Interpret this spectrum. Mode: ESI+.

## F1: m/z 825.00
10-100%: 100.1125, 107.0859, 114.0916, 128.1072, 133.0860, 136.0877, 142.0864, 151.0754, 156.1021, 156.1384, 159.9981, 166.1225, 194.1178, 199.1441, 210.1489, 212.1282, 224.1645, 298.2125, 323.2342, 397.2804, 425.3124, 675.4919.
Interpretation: By mass alone: 166.1225 C10H16NO+, 156.1384 C9H18NO+, 156.1021 C8H14NO2+, 142.0864 C7H12NO2+, 133.0860 C6H13O3+, 128.1072 C7H14NO+, 114.0916 C6H12NO+, 107.0859 C8H11+, 100.1125 C6H14N+. No confident formula. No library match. It comes off at 10.8 min.

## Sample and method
Acquired on: Q Exactive HF
Study design: A mixture of natural product standards was analysed with three acquisition modes: data-dependent MS/MS, data-independent (SWATH) and all-ion fragmentation. The design compares acquisition methods with triplicate injections.
Preparation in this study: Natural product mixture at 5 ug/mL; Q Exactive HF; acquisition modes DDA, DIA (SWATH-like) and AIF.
Run details: material: mixture of natural product standards; method: all-ion fragmentation (AIF), Q Exactive HF; dose: 5 ug/mL; run type: standard
Dataset: DDA, DIA and AIF comparison of a mixture of Natural Products.
